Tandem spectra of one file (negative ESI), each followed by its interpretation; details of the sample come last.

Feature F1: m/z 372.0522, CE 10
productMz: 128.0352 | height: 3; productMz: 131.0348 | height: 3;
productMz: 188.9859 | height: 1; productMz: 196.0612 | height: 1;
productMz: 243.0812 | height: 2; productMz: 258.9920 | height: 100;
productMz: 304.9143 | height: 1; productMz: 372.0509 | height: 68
Formula candidates: C16H13F3NO4S- (94% of fragment height). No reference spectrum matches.

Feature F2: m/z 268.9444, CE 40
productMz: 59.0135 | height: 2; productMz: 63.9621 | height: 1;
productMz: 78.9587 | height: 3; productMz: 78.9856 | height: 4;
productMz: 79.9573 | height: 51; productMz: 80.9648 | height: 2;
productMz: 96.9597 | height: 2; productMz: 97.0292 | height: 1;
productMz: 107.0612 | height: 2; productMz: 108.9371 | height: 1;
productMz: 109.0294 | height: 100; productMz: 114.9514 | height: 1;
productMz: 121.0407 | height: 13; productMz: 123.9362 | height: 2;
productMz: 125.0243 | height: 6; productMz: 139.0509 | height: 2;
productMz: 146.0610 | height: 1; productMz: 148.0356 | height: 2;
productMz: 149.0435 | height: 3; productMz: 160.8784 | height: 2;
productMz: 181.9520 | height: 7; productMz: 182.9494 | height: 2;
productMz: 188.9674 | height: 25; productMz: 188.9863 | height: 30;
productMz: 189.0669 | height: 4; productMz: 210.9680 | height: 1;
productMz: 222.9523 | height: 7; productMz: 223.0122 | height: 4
Likely formula C6H6O8S2 ([M-H]-, ion C6H5O8S2-).
Peaks: 188.9863 C6H5O5S- loss of SO3; 125.0243 C6H5O3-; 109.0294 C6H5O2-
Candidates for C6H6O8S2 [M-H]-, with the chance of each: Tiron free acid, O=S(=O)(O)c1cc(O)c(O)c(S(=O)(=O)O)c1 (0.18); persilic acid, O=S(=O)(O)c1cc(O)c(S(=O)(=O)O)cc1O (0.12); 4,6-dihydroxybenzene-1,3-disulfonic acid, O=S(=O)(O)c1cc(S(=O)(=O)O)c(O)cc1O (0.03); other (0.67)

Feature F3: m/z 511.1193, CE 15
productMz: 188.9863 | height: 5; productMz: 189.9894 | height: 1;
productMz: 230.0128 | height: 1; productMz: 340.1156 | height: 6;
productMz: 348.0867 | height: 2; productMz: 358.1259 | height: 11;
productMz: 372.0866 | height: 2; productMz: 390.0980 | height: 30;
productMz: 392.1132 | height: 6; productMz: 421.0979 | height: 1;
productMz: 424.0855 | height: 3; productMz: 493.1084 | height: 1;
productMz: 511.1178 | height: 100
Formula candidates: C25H23N2O8S- (100% of fragment height). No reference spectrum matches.

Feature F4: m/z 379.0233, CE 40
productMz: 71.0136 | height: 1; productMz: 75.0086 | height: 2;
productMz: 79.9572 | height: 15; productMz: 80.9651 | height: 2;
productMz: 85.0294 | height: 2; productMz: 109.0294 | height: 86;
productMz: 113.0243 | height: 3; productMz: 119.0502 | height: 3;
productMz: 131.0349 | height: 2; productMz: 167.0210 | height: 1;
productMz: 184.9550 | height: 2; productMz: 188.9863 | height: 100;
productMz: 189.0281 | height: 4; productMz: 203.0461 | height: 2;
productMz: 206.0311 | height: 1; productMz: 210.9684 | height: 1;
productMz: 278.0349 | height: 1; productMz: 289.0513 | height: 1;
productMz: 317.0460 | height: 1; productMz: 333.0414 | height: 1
No confident formula. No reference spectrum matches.

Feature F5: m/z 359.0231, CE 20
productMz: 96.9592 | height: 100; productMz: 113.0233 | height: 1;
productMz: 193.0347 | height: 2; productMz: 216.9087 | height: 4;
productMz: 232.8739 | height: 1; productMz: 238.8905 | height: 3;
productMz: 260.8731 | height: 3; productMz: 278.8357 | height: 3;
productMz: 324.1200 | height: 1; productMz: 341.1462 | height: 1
Reads as inorganic or metal-containing ion.

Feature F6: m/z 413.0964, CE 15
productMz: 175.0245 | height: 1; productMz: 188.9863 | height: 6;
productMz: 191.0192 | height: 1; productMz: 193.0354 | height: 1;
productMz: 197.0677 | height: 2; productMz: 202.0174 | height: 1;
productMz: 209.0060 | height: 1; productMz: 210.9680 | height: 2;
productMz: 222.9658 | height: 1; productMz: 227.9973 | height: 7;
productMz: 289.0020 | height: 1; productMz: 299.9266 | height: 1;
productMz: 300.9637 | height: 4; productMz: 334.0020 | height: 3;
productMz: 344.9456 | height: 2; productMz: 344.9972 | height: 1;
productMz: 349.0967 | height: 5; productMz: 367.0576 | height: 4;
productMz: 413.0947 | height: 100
Formula candidates: C16H21N4O5S2- (72% of fragment height). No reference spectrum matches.

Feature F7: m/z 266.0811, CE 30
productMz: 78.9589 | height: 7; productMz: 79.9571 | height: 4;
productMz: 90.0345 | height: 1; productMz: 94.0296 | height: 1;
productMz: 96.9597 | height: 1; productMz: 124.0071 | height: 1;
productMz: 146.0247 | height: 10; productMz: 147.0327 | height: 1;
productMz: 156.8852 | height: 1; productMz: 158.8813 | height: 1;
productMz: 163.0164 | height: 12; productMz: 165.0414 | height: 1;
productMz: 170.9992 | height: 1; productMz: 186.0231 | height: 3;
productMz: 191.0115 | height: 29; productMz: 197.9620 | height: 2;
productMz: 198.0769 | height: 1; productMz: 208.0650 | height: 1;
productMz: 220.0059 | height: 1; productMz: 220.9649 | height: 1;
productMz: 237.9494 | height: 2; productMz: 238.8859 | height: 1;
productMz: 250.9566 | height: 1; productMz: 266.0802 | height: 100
Formula candidates: C9H17NO6P- (56% of fragment height). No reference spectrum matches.

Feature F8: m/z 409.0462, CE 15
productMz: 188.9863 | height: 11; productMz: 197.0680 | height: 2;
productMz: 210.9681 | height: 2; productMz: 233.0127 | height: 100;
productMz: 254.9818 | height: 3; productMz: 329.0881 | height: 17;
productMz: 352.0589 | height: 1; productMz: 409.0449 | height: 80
Neutral losses: SO3 to 329.0881, C6H8O6 to 233.0127. Formula candidates: C14H17O12S- (89% of fragment height). If right, neutral C14H18O12S, [M-H]-. Assuming C14H17O12S-: fragments: 329.0881 C14H17O9-, 233.0127 C8H9O6S-, 188.9863 C6H5O5S-. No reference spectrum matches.

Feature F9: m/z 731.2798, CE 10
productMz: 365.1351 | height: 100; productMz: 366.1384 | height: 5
The ion is C34H43N4O14-. Another ion of the same compound would help confirm this.

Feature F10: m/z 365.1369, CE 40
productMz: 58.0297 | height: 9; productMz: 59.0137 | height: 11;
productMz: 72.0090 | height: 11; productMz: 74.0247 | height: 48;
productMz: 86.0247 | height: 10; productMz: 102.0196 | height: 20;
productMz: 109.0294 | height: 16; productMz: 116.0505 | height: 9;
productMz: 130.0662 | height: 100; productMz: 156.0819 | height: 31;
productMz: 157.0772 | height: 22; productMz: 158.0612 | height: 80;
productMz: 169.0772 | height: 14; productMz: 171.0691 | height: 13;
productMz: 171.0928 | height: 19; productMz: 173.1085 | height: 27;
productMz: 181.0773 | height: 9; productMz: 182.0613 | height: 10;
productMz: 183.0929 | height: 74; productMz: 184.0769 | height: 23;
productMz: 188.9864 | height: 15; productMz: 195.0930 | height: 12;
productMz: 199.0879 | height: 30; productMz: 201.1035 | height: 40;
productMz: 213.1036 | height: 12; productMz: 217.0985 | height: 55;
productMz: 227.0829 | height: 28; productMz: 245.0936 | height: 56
[M-H]- of C17H22N2O7; probably Tryptophan 2-C-mannoside, NC(Cc1c(C2OC(CO)C(O)C(O)C2O)[nH]c2ccccc12)C(=O)O or a near isomer.
Peaks: 245.0936 C13H13N2O3-; 227.0829 C13H11N2O2-; 217.0985 C12H13N2O2-; 213.1036 C13H13N2O-; 201.1035 C12H13N2O-; 199.0879 C12H11N2O-; 195.0930 C13H11N2-; 184.0769 C12H10NO-; 183.0929 C12H11N2-; 182.0613 C12H8NO-; 181.0773 C12H9N2-; 173.1085 C11H13N2-; 171.0928 C11H11N2-; 171.0691 C11H9NO-•; 169.0772 C11H9N2-; 158.0612 C10H8NO-; 157.0772 C10H9N2-; 156.0819 C11H10N-; 130.0662 C9H8N-; 116.0505 C8H6N-; 109.0294 C6H5O2-; 102.0196 C3H4NO3-; 86.0247 C3H4NO2-; 74.0247 C2H4NO2-; 72.0090 C2H2NO2-; 59.0137 C2H3O2-; 58.0297 C2H4NO-
Candidates for C17H22N2O7 [M-H]-, with the chance of each: Tryptophan 2-C-mannoside, NC(Cc1c(C2OC(CO)C(O)C(O)C2O)[nH]c2ccccc12)C(=O)O (0.08); O=C(O)C1Cc2c([nH]c3ccccc23)C(C(O)C(O)C(O)C(O)CO)N1 (0.04); other (0.88)

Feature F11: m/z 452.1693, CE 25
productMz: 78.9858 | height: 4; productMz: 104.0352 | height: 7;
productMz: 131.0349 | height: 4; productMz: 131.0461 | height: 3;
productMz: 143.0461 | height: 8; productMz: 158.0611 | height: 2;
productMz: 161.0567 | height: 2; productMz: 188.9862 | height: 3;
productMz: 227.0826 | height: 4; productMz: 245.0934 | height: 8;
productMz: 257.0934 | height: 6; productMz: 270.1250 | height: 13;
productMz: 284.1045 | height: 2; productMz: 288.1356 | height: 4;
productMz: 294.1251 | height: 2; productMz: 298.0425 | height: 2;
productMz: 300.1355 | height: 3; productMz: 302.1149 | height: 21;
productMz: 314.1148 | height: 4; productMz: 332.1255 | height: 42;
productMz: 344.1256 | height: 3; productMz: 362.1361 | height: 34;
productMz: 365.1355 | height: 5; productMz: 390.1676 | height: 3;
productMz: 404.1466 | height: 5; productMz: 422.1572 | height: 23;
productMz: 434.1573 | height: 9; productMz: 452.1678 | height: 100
Best ion formula, uncertain: C20H26N3O9-.
Peaks: 452.1678 C20H26N3O9- (precursor); 434.1573 C20H24N3O8- loss of H2O; 422.1572 C19H24N3O8- loss of CH2O; 404.1466 C19H22N3O7- loss of CH4O2; 390.1676 C19H24N3O6- loss of CH2O3; 365.1355 C17H21N2O7- loss of C3H5NO2; 362.1361 C17H20N3O6- loss of C3H6O3; 344.1256 C17H18N3O5-; 332.1255 C16H18N3O5-; 314.1148 C16H16N3O4-; 302.1149 C15H16N3O4-; 300.1355 C16H18N3O3-; 294.1251 C17H16N3O2-; 288.1356 C15H18N3O3-; 284.1045 C15H14N3O3-; 270.1250 C15H16N3O2-; 257.0934 C14H13N2O3-; 245.0934 C13H13N2O3-; 227.0826 C13H11N2O2-; 161.0567 C5H9N2O4-; 158.0611 C10H8NO-; 143.0461 C5H7N2O3-; 131.0461 C4H7N2O3-; 131.0349 C5H7O4-; 104.0352 C3H6NO3-

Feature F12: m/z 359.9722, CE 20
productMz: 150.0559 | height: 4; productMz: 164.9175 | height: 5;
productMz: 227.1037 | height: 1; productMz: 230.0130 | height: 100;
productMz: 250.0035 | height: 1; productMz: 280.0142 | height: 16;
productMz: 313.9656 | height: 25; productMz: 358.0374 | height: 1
Neutral losses: CH2O2 to 313.9656, SO3 to 280.0142. Formula candidates: C10H12Cl2NO7S- (92% of fragment height). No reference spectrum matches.

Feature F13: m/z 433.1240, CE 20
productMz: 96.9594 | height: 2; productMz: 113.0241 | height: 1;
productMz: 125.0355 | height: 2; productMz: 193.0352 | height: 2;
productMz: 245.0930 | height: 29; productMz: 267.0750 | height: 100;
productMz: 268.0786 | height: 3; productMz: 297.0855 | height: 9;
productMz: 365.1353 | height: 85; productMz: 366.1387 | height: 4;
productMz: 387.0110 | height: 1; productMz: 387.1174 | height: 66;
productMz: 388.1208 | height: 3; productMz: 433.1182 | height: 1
Best ion formula, uncertain: C18H22N2NaO9-. Another ion of the same compound would help confirm this.
Peaks: 433.1182 C18H22N2NaO9- (precursor); 387.1174 C17H20N2NaO7- loss of CH2O2; 297.0855 C14H14N2NaO4-; 267.0750 C13H12N2NaO3-

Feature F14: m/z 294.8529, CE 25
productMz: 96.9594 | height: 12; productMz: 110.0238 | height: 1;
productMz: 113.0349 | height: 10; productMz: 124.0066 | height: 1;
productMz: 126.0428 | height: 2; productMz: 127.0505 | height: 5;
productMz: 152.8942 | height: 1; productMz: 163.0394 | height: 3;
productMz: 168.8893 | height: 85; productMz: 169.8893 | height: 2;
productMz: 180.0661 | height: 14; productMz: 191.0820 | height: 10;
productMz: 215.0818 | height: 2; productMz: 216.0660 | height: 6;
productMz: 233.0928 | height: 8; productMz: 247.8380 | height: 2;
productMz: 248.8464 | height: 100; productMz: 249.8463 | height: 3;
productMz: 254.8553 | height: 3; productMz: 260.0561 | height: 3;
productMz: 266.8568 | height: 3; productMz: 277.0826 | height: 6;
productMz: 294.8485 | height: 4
Reads as inorganic or metal-containing ion.

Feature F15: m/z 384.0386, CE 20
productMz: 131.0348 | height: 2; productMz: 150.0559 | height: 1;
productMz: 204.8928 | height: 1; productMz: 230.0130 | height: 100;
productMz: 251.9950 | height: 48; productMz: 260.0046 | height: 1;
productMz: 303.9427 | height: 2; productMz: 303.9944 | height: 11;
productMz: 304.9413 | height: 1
Neutral losses: C5H8O4 to 251.9950. Formula candidates: C15H14NO9S- (86% of fragment height). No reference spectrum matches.

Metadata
Source given for the study: Homo sapiens
Title: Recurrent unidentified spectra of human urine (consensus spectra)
